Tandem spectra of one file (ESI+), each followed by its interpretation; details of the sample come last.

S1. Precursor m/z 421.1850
93.0702:10[C7H9+] 95.0492:10[C6H7O+] 107.0856:10[C8H11+] 145.1014:11 159.1170:10[C12H15+] 197.1329:10[C15H17+] 297.1490:14[C19H21O3+ loss of C3H8O5] 311.1644:14[C20H23O3+ loss of C2H6O5] 339.1590:15[C21H23O4+ loss of CH6O4] 357.1696:18[C21H25O5+ loss of CH2O2 + H2O] 375.1819:11 385.1634:16 403.1744:27[C22H27O7+ loss of H2O] 421.1856:100[C22H29O8+ precursor]
ID: Best ion formula, uncertain: C22H29O8+. (p = 0.60). RT = 6.1 min

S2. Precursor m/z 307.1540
119.0855:13[C9H11+ loss of C8H12O5] 145.1016:15 159.1169:15[C12H15+ loss of C5H8O5] 173.1327:13[C13H17+ loss of C4H6O5] 187.1124:12[C13H15O+ loss of C4H8O4] 201.1274:15[C14H17O+ loss of C3H6O4] 229.1226:13[C15H17O2+ loss of C2H6O3] 243.1380:22[C16H19O2+ loss of CH2O2 + H2O] 261.1483:16[C16H21O3+ loss of CH2O2] 271.1329:14[C17H19O3+ loss of 2 H2O] 271.1694:15 289.1438:27[C17H21O4+ loss of H2O] 289.1801:17 307.1527:100[C17H23O5+ precursor]
ID: Likely formula C17H22O5 ([M+H]+, ion C17H23O5+). (p = 0.78). RT = 6.1 min

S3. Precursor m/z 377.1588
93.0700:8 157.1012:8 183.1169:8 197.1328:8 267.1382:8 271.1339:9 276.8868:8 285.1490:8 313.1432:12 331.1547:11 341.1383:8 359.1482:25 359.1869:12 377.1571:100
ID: Precursor loses H2O to 359.1482, 2 H2O to 341.1383, CH2O2 to 331.1547, CH2O2 + H2O to 313.1432. Low-mass fragments fit 157.1012 C12H13+, 93.0700 C7H9+. No confident formula. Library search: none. RT = 6.1 min

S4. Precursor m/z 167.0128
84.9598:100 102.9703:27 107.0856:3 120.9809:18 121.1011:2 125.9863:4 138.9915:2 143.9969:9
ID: Likely inorganic or metal-containing ion. (p = 0.80). RT = 6.1 min

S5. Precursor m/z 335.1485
119.0857:10[C9H11+] 171.1167:13[C13H15+ loss of C5H8O6] 183.1171:11[C14H15+ loss of C4H8O6] 229.1223:12[C15H17O2+ loss of C3H6O4] 243.1380:13[C16H19O2+ loss of C2H4O4] 257.1536:12[C17H21O2+ loss of CH2O4] 271.1332:16[C17H19O3+ loss of CH2O2 + H2O] 271.1691:15 289.1440:22[C17H21O4+ loss of CH2O2] 299.1277:11[C18H19O4+ loss of 2 H2O] 299.1648:13 317.1381:25[C18H21O5+ loss of H2O] 317.1749:19 335.1471:100[C18H23O6+ precursor]
ID: Likely formula C18H22O6 ([M+H]+, ion C18H23O6+). (p = 0.73). RT = 6.1 min

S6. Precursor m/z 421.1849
81.0702:11[C6H9+] 93.0700:13[C7H9+] 105.0701:12[C8H9+] 107.0854:15[C8H11+] 119.0858:13[C9H11+] 159.1173:11[C12H15+] 199.1120:11[C14H15O+] 269.1539:13[C18H21O2+ loss of C4H8O6] 311.1641:13[C20H23O3+ loss of C2H6O5] 339.1602:12[C21H23O4+ loss of CH6O4] 357.1678:15 385.1613:15 403.1729:26 421.1835:100[C22H29O8+ precursor]
ID: Likely formula C22H28O8 ([M+H]+, ion C22H29O8+). This scan alone may not settle the call. (p = 0.79). RT = 6.2 min

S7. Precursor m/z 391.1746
95.0492:3 119.0855:3 149.0234:100[C8H5O3+] 157.1013:3 167.0339:12[C8H7O4+] 171.1168:3 225.1272:3 281.1547:3 327.1598:4 345.1698:3 355.1508:4 373.1636:8 373.2025:3 391.1731:36[C21H27O7+ precursor]
ID: Likely formula C21H26O7 ([M+H]+, ion C21H27O7+). (p = 0.81). RT = 6.2 min

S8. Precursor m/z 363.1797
145.1011:11 171.1170:13[C13H15+ loss of C7H12O6] 203.1261:14 257.1542:12[C17H21O2+ loss of C3H6O4] 281.1536:11[C19H21O2+ loss of CH6O4] 299.1279:11[C18H19O4+ loss of C2H8O2] 299.1639:22[C19H23O3+ loss of CH2O2 + H2O] 303.1590:12[C18H23O4+ loss of C2H4O2] 317.1375:11 317.1748:16[C19H25O4+ loss of CH2O2] 327.1586:15[C20H23O4+ loss of 2 H2O] 345.1319:16 345.1703:30[C20H25O5+ loss of H2O] 363.1788:100[C20H27O6+ precursor]
ID: Likely formula C20H26O6 ([M+H]+, ion C20H27O6+). (p = 0.90). RT = 6.2 min

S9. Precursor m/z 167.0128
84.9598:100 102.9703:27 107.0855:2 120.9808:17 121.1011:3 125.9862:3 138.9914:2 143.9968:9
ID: Likely inorganic or metal-containing ion. (p = 0.80). RT = 6.2 min

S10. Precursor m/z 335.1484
107.0856:12[C8H11+] 145.1012:13 159.1169:12[C12H15+ loss of C6H8O6] 171.1169:14[C13H15+ loss of C5H8O6] 201.1274:10[C14H17O+ loss of C4H6O5] 243.1384:16[C16H19O2+ loss of C2H4O4] 271.1338:20[C17H19O3+ loss of CH2O2 + H2O] 271.1657:14 289.1438:23[C17H21O4+ loss of CH2O2] 289.1804:11 299.1645:17 317.1380:26[C18H21O5+ loss of H2O] 317.1750:23 335.1472:100[C18H23O6+ precursor]
ID: Likely formula C18H22O6 ([M+H]+, ion C18H23O6+). (p = 0.73). RT = 6.3 min

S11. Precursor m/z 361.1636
105.0700:6[C8H9+] 107.0857:7[C8H11+] 119.0855:7[C9H11+] 123.0805:6[C8H11O+] 173.0963:6[C12H13O+ loss of C6H13NaO5] 269.1552:7 279.1379:6 297.1493:10 315.1597:12 325.1433:7 325.1808:6 343.1537:20 343.1910:8 361.1629:100[C18H26NaO6+ precursor]
ID: Best ion formula, uncertain: C18H26NaO6+. (p = 0.73). RT = 6.3 min

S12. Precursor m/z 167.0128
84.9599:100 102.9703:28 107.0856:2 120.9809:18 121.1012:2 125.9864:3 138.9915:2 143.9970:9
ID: Likely inorganic or metal-containing ion. (p = 0.80). RT = 6.3 min

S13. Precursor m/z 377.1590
93.0701:9[C7H9+] 107.0855:11[C8H11+] 109.0650:8[C7H9O+] 171.1172:10[C13H15+] 253.1599:8 267.1395:9 313.1437:11[C19H21O4+ loss of CH2O2 + H2O] 313.1803:14 331.1541:12[C19H23O5+ loss of CH2O2] 341.1377:9[C20H21O5+ loss of 2 H2O] 341.1761:8 359.1461:18 359.1853:16 377.1576:100[C20H25O7+ precursor]
ID: Likely formula C20H24O7 ([M+H]+, ion C20H25O7+). (p = 0.74). RT = 6.3 min

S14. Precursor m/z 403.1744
105.0701:5[C8H9+] 107.0857:7[C8H11+] 109.0649:5[C7H9O+] 119.0858:6[C9H11+] 157.1013:6[C12H13+] 161.0963:5[C11H13O+] 171.1175:5[C13H15+] 297.1491:5[C19H21O3+ loss of C3H6O4] 339.1972:6 357.1689:6[C21H25O5+ loss of CH2O2] 359.1845:5[C21H27O5+ loss of CO2] 385.1615:14 385.2033:5 403.1734:100[C22H27O7+ precursor]
ID: Composition C22H27O7+; not identified further. This scan alone may not settle the call. (p = 0.96). RT = 6.4 min.
Ranked candidates for C22H26O7 [M+H]+: C=CCOC(=O)C1C2C3(C)C(=O)OC2(C(O)C2OC23)C2CCC3(O)CC12CC3=C 6%; CC(C)C12OC1C1OC13C1(C)CCC4=C(COC4=O)C1CC(C)C31OC(=O)OC21 3%; C=C1C(=O)C23C(=O)C(O)C4C(C)(C)C5OCC4(C(=O)C5=COC)C2CCC1C3O 3%; not listed 88%

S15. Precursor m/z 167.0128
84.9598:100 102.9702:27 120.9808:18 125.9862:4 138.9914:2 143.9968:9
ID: Likely inorganic or metal-containing ion. (p = 0.80). RT = 6.4 min

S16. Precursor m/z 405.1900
95.0856:8[C7H11+] 105.0700:6[C8H9+] 107.0858:10[C8H11+] 109.0651:7[C7H9O+] 145.1013:8 157.1012:7[C12H13+] 171.1166:8[C13H15+] 173.0964:7[C12H13O+] 341.1748:10[C21H25O4+ loss of CH2O2 + H2O] 359.1833:11 373.1273:7 387.1418:9 387.1819:17 405.1892:100[C22H29O7+ precursor]
ID: Likely formula C22H28O7 ([M+H]+, ion C22H29O7+). (p = 0.86). RT = 6.5 min

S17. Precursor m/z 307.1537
107.0856:16[C8H11+] 119.0853:17[C9H11+ loss of C8H12O5] 133.1010:18 145.1012:19 159.1168:20[C12H15+ loss of C5H8O5] 187.1113:16[C13H15O+ loss of C4H8O4] 201.1273:17[C14H17O+ loss of C3H6O4] 229.1225:19[C15H17O2+ loss of C2H6O3] 243.1382:35[C16H19O2+ loss of CH2O2 + H2O] 261.1489:22[C16H21O3+ loss of CH2O2] 271.1685:22 289.1434:34[C17H21O4+ loss of H2O] 289.1797:26 307.1525:100[C17H23O5+ precursor]
ID: Likely formula C17H22O5 ([M+H]+, ion C17H23O5+). (p = 0.79). RT = 6.5 min

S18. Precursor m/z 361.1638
81.0701:6[C6H9+] 119.0857:6[C9H11+] 173.0960:6[C12H13O+ loss of C8H12O5] 255.1383:9[C17H19O2+ loss of C3H6O4] 269.1539:9[C18H21O2+ loss of C2H4O4] 279.1378:6[C19H19O2+ loss of CH6O4] 283.1328:6[C18H19O3+ loss of C2H6O3] 297.1488:12[C19H21O3+ loss of CH2O2 + H2O] 297.1852:6 315.1592:14[C19H23O4+ loss of CH2O2] 325.1438:6[C20H21O4+ loss of 2 H2O] 343.1539:23[C20H23O5+ loss of H2O] 343.1904:7 361.1627:100[C20H25O6+ precursor]
ID: Likely formula C20H24O6 ([M+H]+, ion C20H25O6+). (p = 0.85). RT = 6.5 min

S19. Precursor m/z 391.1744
107.0855:3 121.0647:3 149.0234:100[C8H5O3+] 167.0339:8[C8H7O4+] 171.1167:3 281.1535:2 299.1649:3 327.1590:4[C20H23O4+ loss of CH2O2 + H2O] 327.1964:3 355.1534:3 355.1913:4 373.1625:6 373.2042:4 391.1724:30[C21H27O7+ precursor]
ID: Likely formula C21H26O7 ([M+H]+, ion C21H27O7+). (p = 0.82). RT = 6.5 min

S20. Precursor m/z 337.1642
107.0856:22[C8H11+] 145.1010:23 159.1167:21[C12H15+ loss of C6H10O6] 185.1324:21[C14H17+ loss of C4H8O6] 245.1541:27[C16H21O2+ loss of C2H4O4] 255.1742:42 273.1489:38[C17H21O3+ loss of CH2O2 + H2O] 283.1696:32 291.1589:26[C17H23O4+ loss of CH2O2] 301.1434:24[C18H21O4+ loss of 2 H2O] 301.1801:36 319.1541:39[C18H23O5+ loss of H2O] 319.1906:21 337.1628:100[C18H25O6+ precursor]
ID: Likely formula C18H24O6 ([M+H]+, ion C18H25O6+). (p = 0.72). RT = 6.5 min.
Ranked candidates for C18H24O6 [M+H]+: Dihydrotetrodecamycin, CC1OC(=O)C2=C1OC1C(O)C3(O)CCCCC3C(C)(C2=O)C1C 19%; CCCC1C2=C(CCC3=C(CC1CC)C(=O)OC3O)C(O)OC2=O 5%; CC(O)C1OC(=O)CC2C3(C)CCCC4(C)C(=O)OC(C43)C3OC132 (in silico) 5%; not listed 71%

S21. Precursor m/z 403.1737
81.0701:6[C6H9+] 95.0491:5[C6H7O+] 107.0855:6[C8H11+] 119.0858:5[C9H11+] 133.1010:5 145.1015:7 157.1016:7[C12H13+] 187.1113:5[C13H15O+] 311.1638:7[C20H23O3+ loss of C2H4O4] 339.1964:5 362.1657:5 385.1603:11 385.2023:9 403.1730:100[C22H27O7+ precursor]
ID: Best ion formula, uncertain: C22H27O7+. This scan alone may not settle the call. (p = 0.86). RT = 6.5 min

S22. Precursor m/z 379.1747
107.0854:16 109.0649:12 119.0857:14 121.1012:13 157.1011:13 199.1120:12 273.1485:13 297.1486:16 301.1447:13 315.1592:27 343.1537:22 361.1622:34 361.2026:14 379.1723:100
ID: Precursor loses 2 H2O to 343.1537, CH2O2 + H2O to 315.1592, C6H12O6 to 199.1120. Low-mass fragments fit 157.1011 C12H13+, 121.1012 C9H13+, 119.0857 C9H11+, 109.0649 C7H9O+, 107.0854 C8H11+. No confident formula. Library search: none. RT = 6.6 min

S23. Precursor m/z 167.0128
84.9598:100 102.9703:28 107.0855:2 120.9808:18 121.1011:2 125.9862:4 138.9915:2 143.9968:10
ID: Likely inorganic or metal-containing ion. (p = 0.80). RT = 6.6 min

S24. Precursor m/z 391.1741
95.0491:3 107.0855:3 119.0856:3 133.1012:2 149.0234:100[C8H5O3+] 167.0342:9[C8H7O4+] 239.1434:2 299.1638:3 327.1593:3 345.1706:3 355.1909:3 373.1624:6 373.2054:4 391.1719:27[C21H27O7+ precursor]
ID: [M+H]+ of C21H26O7; best candidate, uncertain: Salvinorin B, COC(=O)C1CC(O)C(=O)C2C1(C)CCC1C(=O)OC(c3ccoc3)CC12C. This scan alone may not settle the call. (p = 0.54). RT = 6.7 min.
Ranked candidates for C21H26O7 [M+H]+: Salvinorin B, COC(=O)C1CC(O)C(=O)C2C1(C)CCC1C(=O)OC(c3ccoc3)CC12C 54%; C=C1CC23CC1(O)CCC2C12C=COC(O1)C(C)(C(=O)OC)C2C3C(=O)OC 7%; not listed 39%

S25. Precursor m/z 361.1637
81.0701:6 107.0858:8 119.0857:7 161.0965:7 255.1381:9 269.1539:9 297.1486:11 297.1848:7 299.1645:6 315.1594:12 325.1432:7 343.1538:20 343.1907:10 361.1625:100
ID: Precursor loses H2O to 343.1538, 2 H2O to 325.1432, CH2O2 to 315.1594, CH2O2 + H2O to 297.1486. Candidate ion formulas, none certain: C20H25O6+ 0.85. The first would be C20H24O6 as [M+H]+. Assuming C20H25O6+: peaks explained: 343.1538 C20H23O5+, 325.1432 C20H21O4+, 315.1594 C19H23O4+, 299.1645 C19H23O3+, 297.1486 C19H21O3+, 269.1539 C18H21O2+, 255.1381 C17H19O2+, 161.0965 C11H13O+, 119.0857 C9H11+, 107.0858 C8H11+, 81.0701 C6H9+. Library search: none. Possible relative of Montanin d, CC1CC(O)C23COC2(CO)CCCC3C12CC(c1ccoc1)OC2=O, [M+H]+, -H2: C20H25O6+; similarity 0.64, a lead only. RT = 6.7 min

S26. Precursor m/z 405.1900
95.0856:7[C7H11+] 105.0700:7[C8H9+] 107.0856:9[C8H11+] 109.0650:7[C7H9O+] 119.0857:8[C9H11+] 157.1012:8[C12H13+] 161.0963:7[C11H13O+] 171.1172:8[C13H15+] 215.1067:7[C14H15O2+ loss of C8H14O5] 299.1644:7[C19H23O3+ loss of C3H6O4] 341.1758:8[C21H25O4+ loss of CH2O2 + H2O] 369.1694:10[C22H25O5+ loss of 2 H2O] 387.1798:19[C22H27O6+ loss of H2O] 405.1893:100[C22H29O7+ precursor]
ID: Likely formula C22H28O7 ([M+H]+, ion C22H29O7+). (p = 0.87). RT = 6.7 min

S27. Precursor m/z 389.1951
93.0701:18[C7H9+] 95.0492:20[C6H7O+] 107.0856:11[C8H11+] 125.0597:19[C7H9O2+] 135.0805:15[C9H11O+] 155.0706:23[C8H11O3+] 157.0413:13 189.0677:19 217.0628:80 243.0787:21 325.1800:12[C21H25O3+ loss of CH2O2 + H2O] 353.1755:12[C22H25O4+ loss of 2 H2O] 371.1860:20[C22H27O5+ loss of H2O] 389.1949:100[C22H29O6+ precursor]
ID: Likely formula C22H28O6 ([M+H]+, ion C22H29O6+). This scan alone may not settle the call. (p = 0.74). RT = 6.7 min

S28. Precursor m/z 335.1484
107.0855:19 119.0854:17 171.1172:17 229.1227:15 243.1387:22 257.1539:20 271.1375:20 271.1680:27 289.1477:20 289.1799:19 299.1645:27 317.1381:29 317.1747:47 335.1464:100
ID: Precursor loses H2O to 317.1381. Low-mass fragments fit 171.1172 C13H15+, 119.0854 C9H11+, 107.0855 C8H11+. No confident formula. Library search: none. RT = 6.7 min

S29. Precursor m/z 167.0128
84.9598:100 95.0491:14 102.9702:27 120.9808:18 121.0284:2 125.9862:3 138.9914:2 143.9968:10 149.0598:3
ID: Likely inorganic or metal-containing ion. (p = 0.80). RT = 6.7 min

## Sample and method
Source given for the study: environmental samples
Instrument: Q Exactive
Preparation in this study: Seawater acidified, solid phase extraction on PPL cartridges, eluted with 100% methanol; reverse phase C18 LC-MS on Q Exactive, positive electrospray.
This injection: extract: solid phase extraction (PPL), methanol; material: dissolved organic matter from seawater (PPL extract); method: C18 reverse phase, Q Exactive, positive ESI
Title: Lab ETNP 2017 and 2018
Repository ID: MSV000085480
